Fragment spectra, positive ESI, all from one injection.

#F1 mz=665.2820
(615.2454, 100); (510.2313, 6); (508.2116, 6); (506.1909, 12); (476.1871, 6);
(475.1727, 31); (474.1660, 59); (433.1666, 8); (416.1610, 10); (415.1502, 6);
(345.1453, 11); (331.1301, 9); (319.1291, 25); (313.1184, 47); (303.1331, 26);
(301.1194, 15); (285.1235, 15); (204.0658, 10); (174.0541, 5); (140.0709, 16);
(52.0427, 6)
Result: Ion formula probably C34H41N4O10+. Retention 294 s.
Annotated peaks: 140.0709 C7H10NO2+ | 204.0658 C11H10NO3+ | 285.1235 C16H17N2O3+ | 301.1194 C16H17N2O4+ | 303.1331 C13H21NO7+• | 313.1184 C17H17N2O4+ | 319.1291 C16H19N2O5+ | 331.1301 C17H19N2O5+ | 345.1453 C18H21N2O5+ | 415.1502 C21H23N2O7+ | 416.1610 C24H22N3O4+ | 433.1666 C26H25O6+ | 474.1660 C26H24N3O6+ | 475.1727 C23H27N2O9+ | 476.1871 C31H26NO4+ | 506.1909 C24H30N2O10+• | 508.2116 C32H30NO5+ | 615.2454 C33H35N4O8+ (loss of CH6O2)

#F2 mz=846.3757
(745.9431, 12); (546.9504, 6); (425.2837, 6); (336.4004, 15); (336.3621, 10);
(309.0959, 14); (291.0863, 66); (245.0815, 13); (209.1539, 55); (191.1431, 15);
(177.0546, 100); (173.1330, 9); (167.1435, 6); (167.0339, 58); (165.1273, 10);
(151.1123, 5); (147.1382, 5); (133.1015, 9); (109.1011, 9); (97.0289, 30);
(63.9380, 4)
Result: Small ions: 173.1330 C13H17+, 167.1435 C11H19O+, 151.1123 C10H15O+, 133.1015 C10H13+, 109.1011 C8H13+, 97.0289 C5H5O2+. Retention 298 s.

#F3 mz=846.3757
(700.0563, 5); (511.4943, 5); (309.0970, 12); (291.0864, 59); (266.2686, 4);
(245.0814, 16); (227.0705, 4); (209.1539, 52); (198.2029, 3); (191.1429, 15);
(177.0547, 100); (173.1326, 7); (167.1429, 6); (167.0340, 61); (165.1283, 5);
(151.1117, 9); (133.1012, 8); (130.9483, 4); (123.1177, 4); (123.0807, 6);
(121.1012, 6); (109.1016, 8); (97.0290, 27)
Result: Small ions: 173.1326 C13H17+, 165.1283 C11H17O+, 151.1117 C10H15O+, 133.1012 C10H13+, 123.0807 C8H11O+, 121.1012 C9H13+, 109.1016 C8H13+, 97.0290 C5H5O2+. Retention 299 s.

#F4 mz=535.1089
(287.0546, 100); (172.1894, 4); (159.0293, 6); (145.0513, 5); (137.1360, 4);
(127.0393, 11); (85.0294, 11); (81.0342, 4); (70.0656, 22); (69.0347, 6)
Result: Small ions: 159.0293 C6H7O5+, 127.0393 C6H7O3+, 70.0656 C4H8N+. Commonly read as 70.0656 (proline immonium), though other structures fit. Retention 302 s.

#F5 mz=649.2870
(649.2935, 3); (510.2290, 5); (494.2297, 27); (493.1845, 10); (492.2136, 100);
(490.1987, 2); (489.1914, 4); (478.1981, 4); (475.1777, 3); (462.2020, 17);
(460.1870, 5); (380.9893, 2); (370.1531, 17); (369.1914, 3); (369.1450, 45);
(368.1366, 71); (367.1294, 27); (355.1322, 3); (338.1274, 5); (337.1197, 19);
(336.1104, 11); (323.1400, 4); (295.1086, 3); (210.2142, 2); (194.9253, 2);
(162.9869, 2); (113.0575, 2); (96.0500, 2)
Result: Ion formula probably C34H41N4O9+. This ion alone may not settle the call. Retention 303 s.
Annotated peaks: 323.1400 C19H19N2O3+ | 336.1104 C19H16N2O4+• | 337.1197 C19H17N2O4+ | 367.1294 C20H19N2O5+ | 368.1366 C20H20N2O5+• | 369.1450 C20H21N2O5+ | 370.1531 C20H22N2O5+• | 460.1870 C26H26N3O5+ | 462.2020 C26H28N3O5+ | 489.1914 C29H29O7+ | 492.2136 C27H30N3O6+ | 493.1845 C26H27N3O7+• | 494.2297 C27H32N3O6+ | 510.2290 C32H32NO5+ | 649.2935 C34H41N4O9+ precursor

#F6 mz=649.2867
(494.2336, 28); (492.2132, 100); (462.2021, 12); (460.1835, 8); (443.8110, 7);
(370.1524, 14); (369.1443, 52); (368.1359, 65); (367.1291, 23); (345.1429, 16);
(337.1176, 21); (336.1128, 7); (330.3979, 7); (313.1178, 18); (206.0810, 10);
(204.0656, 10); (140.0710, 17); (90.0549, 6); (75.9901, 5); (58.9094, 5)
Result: Ion formula probably C34H41N4O9+. This ion alone may not settle the call. Retention 304 s.
Annotated peaks: 90.0549 C3H8NO2+ | 140.0710 C7H10NO2+ | 204.0656 C11H10NO3+ | 206.0810 C11H12NO3+ | 336.1128 C22H14N3O+ | 337.1176 C16H19NO7+• | 345.1429 C15H23NO8+• | 367.1291 C20H19N2O5+ | 368.1359 C17H22NO8+ | 369.1443 C20H21N2O5+ | 370.1524 C20H22N2O5+• | 462.2021 C26H28N3O5+ | 492.2132 C27H30N3O6+ | 494.2336 C32H32NO4+

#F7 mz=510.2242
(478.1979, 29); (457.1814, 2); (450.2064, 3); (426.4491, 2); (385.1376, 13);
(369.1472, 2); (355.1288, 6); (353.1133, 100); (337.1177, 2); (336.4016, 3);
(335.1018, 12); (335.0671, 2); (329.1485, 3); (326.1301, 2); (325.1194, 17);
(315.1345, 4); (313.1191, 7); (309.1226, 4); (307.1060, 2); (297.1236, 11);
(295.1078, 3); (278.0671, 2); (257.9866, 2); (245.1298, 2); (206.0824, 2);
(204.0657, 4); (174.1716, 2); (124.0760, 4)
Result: Formula candidates: C27H32N3O7+ (score 0.11, explains 90%). Losses from the precursor: CH4O to 478.1979. Retention 309 s.

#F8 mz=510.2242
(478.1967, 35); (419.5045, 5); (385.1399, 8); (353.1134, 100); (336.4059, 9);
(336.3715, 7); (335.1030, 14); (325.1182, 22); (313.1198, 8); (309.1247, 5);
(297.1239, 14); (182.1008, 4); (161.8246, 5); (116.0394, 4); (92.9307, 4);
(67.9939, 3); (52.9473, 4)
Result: Formula candidates: C27H32N3O7+ (score 0.10, explains 65%). Retention 311 s.

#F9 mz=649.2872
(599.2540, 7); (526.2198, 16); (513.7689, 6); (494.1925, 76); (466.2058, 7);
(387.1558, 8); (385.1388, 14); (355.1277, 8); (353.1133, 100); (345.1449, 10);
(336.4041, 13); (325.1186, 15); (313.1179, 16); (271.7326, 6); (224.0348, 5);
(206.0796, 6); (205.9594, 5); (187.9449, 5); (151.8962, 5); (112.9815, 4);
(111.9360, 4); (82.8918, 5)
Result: C34H41N4O9+; most likely C34H40N4O9 as [M+H]+. No structure assigned. A better scan would help confirm this. Retention 313 s.
Annotated peaks: 313.1179 C17H17N2O4+ | 325.1186 C18H17N2O4+ | 345.1449 C18H21N2O5+ | 353.1133 C19H17N2O5+ | 385.1388 C17H23NO9+• | 387.1558 C20H23N2O6+ | 494.1925 C26H28N3O7+ | 526.2198 C27H32N3O8+

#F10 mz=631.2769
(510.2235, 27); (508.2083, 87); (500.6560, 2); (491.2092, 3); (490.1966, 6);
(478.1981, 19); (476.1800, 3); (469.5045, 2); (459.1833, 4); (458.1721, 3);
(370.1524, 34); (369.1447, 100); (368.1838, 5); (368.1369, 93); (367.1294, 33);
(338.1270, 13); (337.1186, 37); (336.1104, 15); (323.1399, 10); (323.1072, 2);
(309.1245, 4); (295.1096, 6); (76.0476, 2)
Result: C34H39N4O8+; most likely C34H38N4O8 as [M+H]+. No structure assigned. Retention 313 s.
Annotated peaks: 309.1245 C18H17N2O3+ | 323.1399 C19H19N2O3+ | 336.1104 C19H16N2O4+• | 337.1186 C19H17N2O4+ | 338.1270 C19H18N2O4+• | 367.1294 C20H19N2O5+ | 368.1369 C20H20N2O5+• | 369.1447 C20H21N2O5+ | 370.1524 C20H22N2O5+• | 478.1981 C26H28N3O6+ | 490.1966 C27H28N3O6+ | 508.2083 C27H30N3O7+ | 510.2235 C27H32N3O7+

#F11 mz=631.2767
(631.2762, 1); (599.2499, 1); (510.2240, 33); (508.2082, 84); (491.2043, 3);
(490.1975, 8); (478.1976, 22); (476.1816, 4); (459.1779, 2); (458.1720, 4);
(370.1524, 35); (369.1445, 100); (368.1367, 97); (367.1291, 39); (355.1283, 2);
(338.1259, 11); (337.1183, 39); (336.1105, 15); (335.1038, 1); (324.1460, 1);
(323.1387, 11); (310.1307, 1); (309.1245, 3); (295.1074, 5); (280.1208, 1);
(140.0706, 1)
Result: C34H39N4O8+; most likely C34H38N4O8 as [M+H]+. No structure assigned. Likely class: Tetrapyrroles and derivatives. Retention 314 s.
Annotated peaks: 295.1074 C17H15N2O3+ | 323.1387 C19H19N2O3+ | 336.1105 C19H16N2O4+• | 337.1183 C19H17N2O4+ | 338.1259 C19H18N2O4+• | 367.1291 C20H19N2O5+ | 368.1367 C20H20N2O5+• | 369.1445 C20H21N2O5+ | 370.1524 C20H22N2O5+• | 478.1976 C26H28N3O6+ | 490.1975 C27H28N3O6+ | 508.2082 C27H30N3O7+ | 510.2240 C27H32N3O7+ | 631.2762 C34H39N4O8+ precursor

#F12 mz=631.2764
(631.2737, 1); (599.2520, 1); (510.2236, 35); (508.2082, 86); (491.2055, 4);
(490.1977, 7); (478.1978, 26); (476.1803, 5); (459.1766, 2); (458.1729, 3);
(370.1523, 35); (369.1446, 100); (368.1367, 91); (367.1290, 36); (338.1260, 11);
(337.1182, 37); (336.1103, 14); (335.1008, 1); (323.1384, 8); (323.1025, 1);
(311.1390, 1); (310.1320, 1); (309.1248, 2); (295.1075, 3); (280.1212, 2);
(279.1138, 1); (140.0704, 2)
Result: C34H39N4O8+; most likely C34H38N4O8 as [M+H]+. No structure assigned. Likely class: Tetrapyrroles and derivatives. Retention 314 s.
Annotated peaks: 336.1103 C19H16N2O4+• | 337.1182 C19H17N2O4+ | 338.1260 C19H18N2O4+• | 367.1290 C20H19N2O5+ | 368.1367 C20H20N2O5+• | 369.1446 C20H21N2O5+ | 370.1523 C20H22N2O5+• | 478.1978 C26H28N3O6+ | 490.1977 C27H28N3O6+ | 508.2082 C27H30N3O7+ | 510.2236 C27H32N3O7+ | 631.2737 C34H39N4O8+ precursor

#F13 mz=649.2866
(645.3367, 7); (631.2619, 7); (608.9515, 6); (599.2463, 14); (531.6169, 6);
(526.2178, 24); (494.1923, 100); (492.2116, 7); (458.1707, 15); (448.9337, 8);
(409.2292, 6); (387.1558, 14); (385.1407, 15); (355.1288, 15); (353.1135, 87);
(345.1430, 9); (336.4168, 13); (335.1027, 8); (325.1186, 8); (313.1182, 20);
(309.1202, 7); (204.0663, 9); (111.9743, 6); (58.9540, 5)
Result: C34H41N4O9+; most likely C34H40N4O9 as [M+H]+. No structure assigned. A better scan would help confirm this. Retention 315 s.
Annotated peaks: 204.0663 C11H10NO3+ | 309.1202 C13H17N4O5+ | 313.1182 C17H17N2O4+ | 325.1186 C18H17N2O4+ | 335.1027 C19H15N2O4+ | 353.1135 C19H17N2O5+ | 355.1288 C19H19N2O5+ | 385.1407 C20H21N2O6+ | 387.1558 C20H23N2O6+ | 458.1707 C26H24N3O5+ | 494.1923 C26H28N3O7+ | 526.2178 C27H32N3O8+

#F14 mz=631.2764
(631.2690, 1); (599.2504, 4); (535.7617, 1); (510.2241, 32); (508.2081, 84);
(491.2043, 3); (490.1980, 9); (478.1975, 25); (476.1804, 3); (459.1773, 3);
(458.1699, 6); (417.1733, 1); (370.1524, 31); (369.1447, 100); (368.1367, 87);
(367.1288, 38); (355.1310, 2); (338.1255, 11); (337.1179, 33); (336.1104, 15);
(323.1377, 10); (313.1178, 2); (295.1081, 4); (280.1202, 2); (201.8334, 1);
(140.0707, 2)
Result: C34H39N4O8+; most likely C34H38N4O8 as [M+H]+. No structure assigned. Retention 315 s.
Annotated peaks: 295.1081 C17H15N2O3+ | 336.1104 C19H16N2O4+• | 337.1179 C19H17N2O4+ | 338.1255 C16H20NO7+ | 367.1288 C20H19N2O5+ | 368.1367 C20H20N2O5+• | 369.1447 C20H21N2O5+ | 370.1524 C20H22N2O5+• | 478.1975 C26H28N3O6+ | 490.1980 C27H28N3O6+ | 508.2081 C27H30N3O7+ | 510.2241 C27H32N3O7+

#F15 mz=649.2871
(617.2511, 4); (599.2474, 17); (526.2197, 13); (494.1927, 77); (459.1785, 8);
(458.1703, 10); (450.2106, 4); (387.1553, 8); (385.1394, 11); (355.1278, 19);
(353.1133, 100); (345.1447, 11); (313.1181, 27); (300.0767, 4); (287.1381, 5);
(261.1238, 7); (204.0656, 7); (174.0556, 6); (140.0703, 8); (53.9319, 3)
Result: C34H41N4O9+; most likely C34H40N4O9 as [M+H]+. No structure assigned. A better scan would help confirm this. Retention 316 s.
Annotated peaks: 140.0703 C7H10NO2+ | 174.0556 C10H8NO2+ | 204.0656 C11H10NO3+ | 261.1238 C14H17N2O3+ | 300.0767 C18H10N3O2+ | 313.1181 C17H17N2O4+ | 345.1447 C18H21N2O5+ | 353.1133 C19H17N2O5+ | 355.1278 C16H21NO8+• | 385.1394 C20H21N2O6+ | 387.1553 C20H23N2O6+ | 459.1785 C23H27N2O8+ | 494.1927 C26H28N3O7+ | 526.2197 C27H32N3O8+

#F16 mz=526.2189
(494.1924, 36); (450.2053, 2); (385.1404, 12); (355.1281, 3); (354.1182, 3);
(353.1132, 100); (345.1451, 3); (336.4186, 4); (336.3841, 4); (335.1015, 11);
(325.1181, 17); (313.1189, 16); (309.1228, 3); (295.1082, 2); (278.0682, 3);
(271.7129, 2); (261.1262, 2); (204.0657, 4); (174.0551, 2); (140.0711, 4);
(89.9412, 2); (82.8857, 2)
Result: Ion formula probably C27H32N3O8+. Retention 316 s.
Annotated peaks: 140.0711 C7H10NO2+ | 313.1189 C17H17N2O4+ | 325.1181 C18H17N2O4+ | 335.1015 C16H17NO7+• | 353.1132 C19H17N2O5+ | 385.1404 C20H21N2O6+ | 494.1924 C26H28N3O7+ (loss of CH4O)

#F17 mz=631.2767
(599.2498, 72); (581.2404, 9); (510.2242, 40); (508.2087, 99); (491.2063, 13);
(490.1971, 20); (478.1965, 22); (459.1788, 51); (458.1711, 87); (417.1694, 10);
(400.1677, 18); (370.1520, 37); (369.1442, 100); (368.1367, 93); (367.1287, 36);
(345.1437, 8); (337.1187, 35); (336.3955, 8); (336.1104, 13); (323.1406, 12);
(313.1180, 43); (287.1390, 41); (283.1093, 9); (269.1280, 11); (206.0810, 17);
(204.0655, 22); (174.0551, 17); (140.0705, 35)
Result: C34H39N4O8+; most likely C34H38N4O8 as [M+H]+. No structure assigned. Likely class: Tetrapyrroles and derivatives. Retention 316 s.
Annotated peaks: 140.0705 C7H10NO2+ | 174.0551 C10H8NO2+ | 204.0655 C11H10NO3+ | 206.0810 C11H12NO3+ | 283.1093 C16H15N2O3+ | 287.1390 C16H19N2O3+ | 313.1180 C17H17N2O4+ | 323.1406 C19H19N2O3+ | 336.1104 C19H16N2O4+• | 337.1187 C19H17N2O4+ | 367.1287 C20H19N2O5+ | 368.1367 C20H20N2O5+• | 369.1442 C20H21N2O5+ | 370.1520 C20H22N2O5+• | 458.1711 C26H24N3O5+ | 459.1788 C23H27N2O8+ | 490.1971 C27H28N3O6+ | 508.2087 C27H30N3O7+ | 510.2242 C27H32N3O7+ | 581.2404 C33H33N4O6+ (loss of CH6O2) | 599.2498 C33H35N4O7+ (loss of CH4O)

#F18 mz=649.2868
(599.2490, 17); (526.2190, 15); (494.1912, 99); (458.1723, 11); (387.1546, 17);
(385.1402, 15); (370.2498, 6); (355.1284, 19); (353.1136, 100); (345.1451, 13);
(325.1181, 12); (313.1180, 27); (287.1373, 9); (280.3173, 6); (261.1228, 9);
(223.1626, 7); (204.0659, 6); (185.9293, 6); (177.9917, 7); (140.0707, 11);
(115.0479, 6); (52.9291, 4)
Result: C34H41N4O9+; most likely C34H40N4O9 as [M+H]+. No structure assigned. A better scan would help confirm this. Retention 316 s.
Annotated peaks: 140.0707 C7H10NO2+ | 204.0659 C11H10NO3+ | 313.1180 C17H17N2O4+ | 325.1181 C18H17N2O4+ | 345.1451 C18H21N2O5+ | 353.1136 C19H17N2O5+ | 355.1284 C19H19N2O5+ | 370.2498 C22H32N3O2+ | 385.1402 C20H21N2O6+ | 387.1546 C20H23N2O6+ | 458.1723 C26H24N3O5+ | 526.2190 C27H32N3O8+

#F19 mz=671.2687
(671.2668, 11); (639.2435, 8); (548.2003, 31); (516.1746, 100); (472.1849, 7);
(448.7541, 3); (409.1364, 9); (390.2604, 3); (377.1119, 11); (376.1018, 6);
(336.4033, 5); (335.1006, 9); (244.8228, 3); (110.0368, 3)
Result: Ion formula C33H44NaO13+; adduct and structure open. A better scan would help confirm this. Retention 317 s.

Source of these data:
Source given for the study: Viridiplantae
Mass spectrometer: Orbitrap Fusion
Study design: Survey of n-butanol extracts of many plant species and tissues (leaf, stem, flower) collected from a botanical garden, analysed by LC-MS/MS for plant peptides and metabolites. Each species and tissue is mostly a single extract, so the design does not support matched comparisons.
Setting: botanical garden, adult live plants
Project: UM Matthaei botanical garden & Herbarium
